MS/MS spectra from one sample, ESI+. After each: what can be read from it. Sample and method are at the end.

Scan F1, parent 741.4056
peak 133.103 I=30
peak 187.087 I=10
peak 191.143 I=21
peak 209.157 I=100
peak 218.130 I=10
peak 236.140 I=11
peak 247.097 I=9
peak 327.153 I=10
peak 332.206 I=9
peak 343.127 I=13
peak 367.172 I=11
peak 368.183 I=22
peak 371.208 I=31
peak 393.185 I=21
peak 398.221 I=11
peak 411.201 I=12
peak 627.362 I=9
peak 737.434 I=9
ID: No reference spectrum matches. No confident formula. Low-mass fragments fit 133.103 C10H13+. Elutes at 3.0 min.

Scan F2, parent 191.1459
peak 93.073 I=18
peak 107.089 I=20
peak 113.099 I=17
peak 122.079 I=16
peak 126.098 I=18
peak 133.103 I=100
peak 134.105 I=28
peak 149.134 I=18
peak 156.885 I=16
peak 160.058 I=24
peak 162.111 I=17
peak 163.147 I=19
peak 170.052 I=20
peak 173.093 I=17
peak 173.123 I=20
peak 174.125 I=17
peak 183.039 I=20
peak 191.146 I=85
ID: Tentative composition C13H19O+. This scan alone may not settle the call. Some main peaks are unassigned, so the spectrum may be mixed. Elutes at 3.0 min.

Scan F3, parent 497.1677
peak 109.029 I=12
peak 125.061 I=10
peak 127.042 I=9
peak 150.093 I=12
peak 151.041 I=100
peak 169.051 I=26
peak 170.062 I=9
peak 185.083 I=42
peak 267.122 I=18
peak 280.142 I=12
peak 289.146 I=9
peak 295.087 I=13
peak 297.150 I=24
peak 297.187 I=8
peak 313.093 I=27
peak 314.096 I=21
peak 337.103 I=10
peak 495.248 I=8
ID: Tentative composition C23H29O12+. Likely class: Tannins. Elutes at 3.3 min.
Chance of each structure for C23H28O12 [M+H]+: COc1cc(C(=O)OCC2OC(Oc3cc(OC)c(OC)c(OC)c3)C(O)C(O)C2O)ccc1O 0.15 | other 0.85
Peaks: 313.093 = C14H17O8+ loss of C9H12O4 | 297.187 = C20H25O2+ loss of C3H4O10 | 297.150 = C19H21O3+ | 295.087 = C14H15O7+ | 289.146 = C17H21O4+ | 267.122 = C21H15+ | 185.083 = C9H13O4+ | 169.051 = C8H9O4+ | 151.041 = C8H7O3+ | 127.042 = C6H7O3+ | 125.061 = C7H9O2+ | 109.029 = C6H5O2+

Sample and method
Species: Homo sapiens
Instrument: maXis
Preparation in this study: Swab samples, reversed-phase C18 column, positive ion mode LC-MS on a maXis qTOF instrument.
Study design: Skin and body-site metabolomes of human volunteers (surfers) sampled at several body sites. Each volunteer was swabbed at up to nine body sites, allowing comparison of metabolite profiles between body sites.
Sample metadata: material: swab, nose; method: C18 column, positive mode, maXis
Project: Surferbiome Morocco
